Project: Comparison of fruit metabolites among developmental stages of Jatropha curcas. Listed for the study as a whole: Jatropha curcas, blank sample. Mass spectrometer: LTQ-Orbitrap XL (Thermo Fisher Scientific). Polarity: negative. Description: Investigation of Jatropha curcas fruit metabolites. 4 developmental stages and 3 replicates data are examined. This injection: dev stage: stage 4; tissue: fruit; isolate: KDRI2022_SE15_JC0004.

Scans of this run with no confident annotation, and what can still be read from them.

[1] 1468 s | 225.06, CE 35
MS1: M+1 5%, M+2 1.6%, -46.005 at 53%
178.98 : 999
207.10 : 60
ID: Best ion formula, uncertain: C7H13O8-. A better scan would help confirm this.

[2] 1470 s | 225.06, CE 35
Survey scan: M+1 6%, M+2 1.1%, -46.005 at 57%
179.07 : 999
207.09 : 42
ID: Best ion formula, uncertain: C7H13O8-. A better scan would help confirm this.

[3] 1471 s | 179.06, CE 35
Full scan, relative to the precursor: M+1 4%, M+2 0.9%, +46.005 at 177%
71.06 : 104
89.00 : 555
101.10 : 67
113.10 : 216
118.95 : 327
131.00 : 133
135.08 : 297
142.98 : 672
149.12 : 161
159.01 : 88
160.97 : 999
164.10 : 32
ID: Best ion formula, uncertain: C6H11O6-. Another ion of the same compound would help confirm this.

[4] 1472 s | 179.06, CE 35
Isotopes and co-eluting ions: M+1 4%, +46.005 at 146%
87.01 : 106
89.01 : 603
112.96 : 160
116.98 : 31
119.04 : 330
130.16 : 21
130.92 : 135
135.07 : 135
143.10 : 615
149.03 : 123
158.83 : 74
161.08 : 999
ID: Best ion formula, uncertain: C6H11O6-. Another ion of the same compound would help confirm this.

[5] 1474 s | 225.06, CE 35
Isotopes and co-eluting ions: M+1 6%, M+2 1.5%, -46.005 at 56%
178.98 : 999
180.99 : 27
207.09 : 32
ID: Best ion formula, uncertain: C7H13O8-. A better scan would help confirm this.

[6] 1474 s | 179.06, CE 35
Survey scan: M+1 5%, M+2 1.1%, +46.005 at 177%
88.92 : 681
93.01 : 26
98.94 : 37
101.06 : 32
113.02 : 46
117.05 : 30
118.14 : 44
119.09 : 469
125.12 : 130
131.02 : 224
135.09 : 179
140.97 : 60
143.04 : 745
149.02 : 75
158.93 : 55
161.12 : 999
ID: Best ion formula, uncertain: C6H11O6-. Another ion of the same compound would help confirm this.

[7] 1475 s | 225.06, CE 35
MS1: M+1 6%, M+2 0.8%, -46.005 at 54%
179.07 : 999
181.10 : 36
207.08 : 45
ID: Best ion formula, uncertain: C7H13O8-. A better scan would help confirm this.

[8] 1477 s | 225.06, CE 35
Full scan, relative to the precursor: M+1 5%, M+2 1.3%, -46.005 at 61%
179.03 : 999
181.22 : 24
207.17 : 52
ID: Best ion formula, uncertain: C7H13O8-. A better scan would help confirm this.

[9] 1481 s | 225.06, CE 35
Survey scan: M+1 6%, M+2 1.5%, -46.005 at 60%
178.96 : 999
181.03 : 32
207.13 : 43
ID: Best ion formula, uncertain: C7H13O8-. A better scan would help confirm this.

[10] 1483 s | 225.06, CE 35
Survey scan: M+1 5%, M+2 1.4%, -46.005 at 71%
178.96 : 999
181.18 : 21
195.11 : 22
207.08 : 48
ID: Best ion formula, uncertain: C7H13O8-. A better scan would help confirm this.

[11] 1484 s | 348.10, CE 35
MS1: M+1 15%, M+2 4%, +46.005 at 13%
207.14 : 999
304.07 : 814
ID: Best ion formula, uncertain: C16H18N3O4S-. A better scan would help confirm this.

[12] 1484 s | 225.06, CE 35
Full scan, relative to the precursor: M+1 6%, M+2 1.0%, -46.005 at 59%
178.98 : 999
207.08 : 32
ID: Best ion formula, uncertain: C7H13O8-. A better scan would help confirm this.

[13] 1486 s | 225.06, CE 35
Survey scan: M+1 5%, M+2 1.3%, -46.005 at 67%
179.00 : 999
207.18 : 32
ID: Best ion formula, uncertain: C7H13O8-. A better scan would help confirm this.

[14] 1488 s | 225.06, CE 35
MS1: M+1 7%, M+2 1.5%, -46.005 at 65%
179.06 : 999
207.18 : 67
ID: Best ion formula, uncertain: C7H13O8-. (p = 0.68)

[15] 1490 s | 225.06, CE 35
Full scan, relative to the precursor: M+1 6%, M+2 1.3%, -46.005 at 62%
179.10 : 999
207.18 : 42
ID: Best ion formula, uncertain: C7H13O8-. A better scan would help confirm this.

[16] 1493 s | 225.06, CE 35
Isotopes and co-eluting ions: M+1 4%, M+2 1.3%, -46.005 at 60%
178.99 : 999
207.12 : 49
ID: Best ion formula, uncertain: C7H13O8-. A better scan would help confirm this.

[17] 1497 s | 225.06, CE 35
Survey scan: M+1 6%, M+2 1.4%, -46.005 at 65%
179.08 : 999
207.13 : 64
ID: Best ion formula, uncertain: C7H13O8-. A better scan would help confirm this.

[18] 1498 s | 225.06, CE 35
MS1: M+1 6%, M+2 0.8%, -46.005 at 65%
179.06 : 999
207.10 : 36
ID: Best ion formula, uncertain: C7H13O8-. A better scan would help confirm this.

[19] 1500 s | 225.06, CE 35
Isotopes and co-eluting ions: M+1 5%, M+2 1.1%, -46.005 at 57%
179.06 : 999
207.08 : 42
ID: Best ion formula, uncertain: C7H13O8-. A better scan would help confirm this.
